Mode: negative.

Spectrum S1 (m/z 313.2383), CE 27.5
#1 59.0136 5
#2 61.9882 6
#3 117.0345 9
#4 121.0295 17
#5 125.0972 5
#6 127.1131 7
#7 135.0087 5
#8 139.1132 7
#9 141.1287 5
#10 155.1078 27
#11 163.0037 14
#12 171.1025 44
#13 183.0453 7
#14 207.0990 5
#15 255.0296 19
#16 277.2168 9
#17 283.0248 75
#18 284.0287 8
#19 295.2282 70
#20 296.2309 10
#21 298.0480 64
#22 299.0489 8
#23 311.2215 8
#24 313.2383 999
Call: The ion is C18H33O4-.

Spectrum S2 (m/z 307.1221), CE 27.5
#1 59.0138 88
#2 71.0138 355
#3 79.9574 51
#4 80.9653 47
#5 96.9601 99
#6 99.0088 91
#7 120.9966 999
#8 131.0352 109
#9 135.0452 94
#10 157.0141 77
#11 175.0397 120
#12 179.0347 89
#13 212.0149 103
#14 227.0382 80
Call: Candidate ion formulas, none certain: C13H23O6S- (score 0.82, explains 70%). Top candidate: [M-H]- of C13H24O6S. If C13H23O6S-: main product ions: 227.0382 C10H11O4S-, 175.0397 C10H7O3-, 157.0141 C6H5O5-, 135.0452 C8H7O2-, 131.0352 C5H7O4-, 120.9966 C3H5O3S-, 99.0088 C4H3O3-, 96.9601 HO4S-, 80.9653 HO3S-, 71.0138 C3H3O2-, 59.0138 C2H3O2-. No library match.

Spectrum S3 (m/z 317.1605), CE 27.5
#1 99.0816 136 [C6H11O-]
#2 161.0244 82 [C9H5O3-]
#3 185.1182 999 [C10H17O3-]
#4 186.1216 59
#5 237.1498 90 [C14H21O3-]
#6 275.1861 87
#7 317.1601 58 [precursor]
Call: Likely formula C15H26O7 ([M-H]-, ion C15H25O7-). (p = 0.78).

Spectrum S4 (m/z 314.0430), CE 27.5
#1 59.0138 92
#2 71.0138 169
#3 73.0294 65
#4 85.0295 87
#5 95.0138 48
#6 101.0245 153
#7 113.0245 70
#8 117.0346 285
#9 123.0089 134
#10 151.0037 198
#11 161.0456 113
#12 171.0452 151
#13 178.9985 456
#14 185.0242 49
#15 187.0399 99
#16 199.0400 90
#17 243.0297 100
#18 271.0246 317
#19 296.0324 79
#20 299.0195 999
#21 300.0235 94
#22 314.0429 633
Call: Low-mass fragments fit 117.0346 C8H5O-, 113.0245 C5H5O3-, 101.0245 C4H5O3-, 85.0295 C4H5O2-, 73.0294 C3H5O2-, 71.0138 C3H3O2-, 59.0138 C2H3O2-. No formula scored well. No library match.

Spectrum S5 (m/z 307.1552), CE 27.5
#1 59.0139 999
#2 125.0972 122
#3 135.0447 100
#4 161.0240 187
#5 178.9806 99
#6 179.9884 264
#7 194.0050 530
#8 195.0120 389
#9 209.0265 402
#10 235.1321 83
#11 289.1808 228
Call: The ion is C17H23O5-.

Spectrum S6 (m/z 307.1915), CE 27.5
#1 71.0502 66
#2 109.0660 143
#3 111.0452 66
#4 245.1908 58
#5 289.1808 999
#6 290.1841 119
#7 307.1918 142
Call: The ion is C18H27O4-.

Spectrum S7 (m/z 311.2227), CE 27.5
#1 125.0972 26 [C8H13O-]
#2 127.1131 46 [C8H15O-]
#3 129.0919 39 [C7H13O2-]
#4 139.1129 109 [C9H15O-]
#5 155.1077 35 [C9H15O2-]
#6 171.1027 546 [C9H15O3-]
#7 172.1058 28
#8 181.1230 25 [C11H17O2-]
#9 183.1027 59 [C10H15O3-]
#10 185.1184 87 [C10H17O3-]
#11 197.1184 48 [C11H17O3-]
#12 201.1133 106 [C10H17O4-]
#13 211.1339 71 [C12H19O3-]
#14 275.2011 49
#15 293.2123 201 [C18H29O3-]
#16 294.2145 22
#17 311.2227 999 [precursor]
Call: Likely formula C18H32O4 ([M-H]-, ion C18H31O4-). (p = 0.97).
Chance of each structure for C18H32O4 [M-H]-: 0.18 CCCCCC1OC1CC1OC1CCCCCCCC(=O)O; 0.82 not listed

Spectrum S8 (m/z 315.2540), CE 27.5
#1 59.0138 999 [C2H3O2-]
#2 85.0295 150 [C4H5O2-]
#3 211.2066 43 [C14H27O-]
#4 315.2540 314 [precursor]
Call: Tentatively 3,5-dihydroxyoctadecanoic acid, CCCCCCCCCCCCCC(O)CC(O)CC(=O)O or a related isomer (C18H36O4, [M-H]-). Likely class: Fatty Acyls. (p = 0.56).
Chance of each structure for C18H36O4 [M-H]-: 0.56 3,5-dihydroxyoctadecanoic acid, CCCCCCCCCCCCCC(O)CC(O)CC(=O)O; 0.44 not listed

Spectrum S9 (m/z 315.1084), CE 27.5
#1 109.0295 302 [C6H5O2-]
#2 123.0452 723 [C7H7O2-]
#3 153.0196 189 [C7H5O4-]
#4 153.0557 999 [C8H9O3-]
#5 154.0589 50
Call: Tentatively Cimidahurinine, OCCc1ccc(O)c(OC2OC(CO)C(O)C(O)C2O)c1 or a related isomer (C14H20O8, [M-H]-). Likely class: Organooxygen compounds. (p = 0.50).
Chance of each structure for C14H20O8 [M-H]-: 0.10 2-Hydroxy-4-(2-hydroxyethyl)phenyl-beta-D-glucopyranoside, OCCc1ccc(OC2OC(CO)C(O)C(O)C2O)c(O)c1; 0.05 Cimidahurinine, OCCc1ccc(O)c(OC2OC(CO)C(O)C(O)C2O)c1; 0.85 not listed

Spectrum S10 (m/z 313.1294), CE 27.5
#1 57.0345 196 [C3H5O-]
#2 59.0137 110 [C2H3O2-]
#3 59.0502 60 [C3H7O-]
#4 69.0345 113 [C4H5O-]
#5 71.0139 76 [C3H3O2-]
#6 71.0501 90 [C4H7O-]
#7 73.0294 119 [C3H5O2-]
#8 101.0244 45 [C4H5O3-]
#9 119.0866 256 [C9H11-]
#10 131.0349 63 [C5H7O4-]
#11 137.0971 301 [C9H13O-]
#12 149.0458 147 [C5H9O5-]
#13 181.0870 999 [C10H13O3-]
#14 182.0898 56
#15 211.1339 50 [C12H19O3-]
#16 271.1548 43
#17 313.1283 365 [precursor]
Call: Likely formula C15H22O7 ([M-H]-, ion C15H21O7-). (p = 0.84).

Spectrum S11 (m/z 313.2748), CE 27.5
#1 59.0138 999 [C2H3O2-]
#2 185.0066 47
#3 313.2746 550 [precursor]
Call: Likely formula C19H38O3 ([M-H]-, ion C19H37O3-). (p = 0.88).
Chance of each structure for C19H38O3 [M-H]-: 0.26 3-hydroxynonadecanoic acid, CCCCCCCCCCCCCCCCC(O)CC(=O)O; 0.74 not listed

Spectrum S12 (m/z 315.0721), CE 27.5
#1 65.0396 67 [C5H5-]
#2 109.0295 999 [C6H5O2-]
#3 135.0088 51
#4 153.0193 617 [C7H5O4-]
#5 315.0720 175 [precursor]
Call: Tentatively 2,3-dihydroxybenzoic acid 3-O-glucoside, O=C(O)c1cccc(OC2OC(CO)C(O)C(O)C2O)c1O or a related isomer (C13H16O9, [M-H]-). Likely class: Organooxygen compounds. (p = 0.51).
Chance of each structure for C13H16O9 [M-H]-: 0.18 2,3-dihydroxybenzoic acid 3-O-glucoside, O=C(O)c1cccc(OC2OC(CO)C(O)C(O)C2O)c1O; 0.09 Protocatechuic acid 3-glucoside, O=C(O)c1ccc(O)c(OC2OC(CO)C(O)C(O)C2O)c1; 0.06 Protocatechuic acid 4-O-beta-glucoside, O=C(O)c1ccc(OC2OC(CO)C(O)C(O)C2O)c(O)c1; 0.67 not listed

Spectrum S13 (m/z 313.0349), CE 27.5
#1 117.0346 390 [C8H5O-]
#2 145.0294 54 [C9H5O2-]
#3 147.0088 46
#4 149.9957 89
#5 158.0372 201 [C10H6O2-•]
#6 161.0243 81 [C9H5O3-]
#7 170.0374 46
#8 175.0033 53
#9 177.9906 237
#10 179.9697 40
#11 185.0242 236
#12 186.0320 535 [C11H6O3-•]
#13 193.0141 227 [C9H5O5-]
#14 213.0191 80
#15 214.0268 103
#16 241.0139 58
#17 242.0216 149
#18 267.0295 65
#19 270.0167 370
#20 285.0404 65 [C15H9O6-]
#21 295.0246 65
#22 298.0116 859
#23 299.0150 73
#24 313.0351 999 [precursor]
Call: Ion formula probably C16H9O7-. (p = 0.87).

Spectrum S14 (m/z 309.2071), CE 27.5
#1 69.0344 48 [C4H5O-]
#2 97.0296 166 [C5H5O2-]
#3 97.0657 88 [C6H9O-]
#4 99.0088 73 [C4H3O3-]
#5 109.0658 49 [C7H9O-]
#6 111.0816 145 [C7H11O-]
#7 119.0865 60 [C9H11-]
#8 137.0974 129 [C9H13O-]
#9 151.0402 199 [C8H7O3-]
#10 151.0762 253 [C9H11O2-]
#11 152.0843 392 [C9H12O2-•]
#12 171.1027 224 [C9H15O3-]
#13 183.1387 84 [C11H19O2-]
#14 184.0738 58
#15 195.1388 111 [C12H19O2-]
#16 197.1184 431 [C11H17O3-]
#17 209.1545 524 [C13H21O2-]
#18 211.1335 109
#19 221.1543 57
#20 233.1544 71
#21 247.1716 43 [C16H23O2-]
#22 251.1654 92 [C15H23O3-]
#23 252.1005 88
#24 265.1805 112
#25 273.1856 61
#26 291.1963 607
#27 292.1994 63
#28 309.2067 999 [precursor]
Call: The ion is C18H29O4-. (p = 1.00).

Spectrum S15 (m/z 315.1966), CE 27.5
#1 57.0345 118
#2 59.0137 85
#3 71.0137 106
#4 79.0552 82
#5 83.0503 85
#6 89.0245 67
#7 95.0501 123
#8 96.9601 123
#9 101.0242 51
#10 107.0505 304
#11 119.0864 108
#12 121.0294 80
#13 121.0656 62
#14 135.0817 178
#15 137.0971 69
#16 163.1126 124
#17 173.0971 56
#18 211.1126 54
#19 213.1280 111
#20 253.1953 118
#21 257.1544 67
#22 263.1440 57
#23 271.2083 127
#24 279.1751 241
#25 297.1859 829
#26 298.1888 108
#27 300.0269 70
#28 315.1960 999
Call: The ion is C20H27O3-.

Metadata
Source given for the study: Helianthus annuus
Instrument: Q Exactive
Data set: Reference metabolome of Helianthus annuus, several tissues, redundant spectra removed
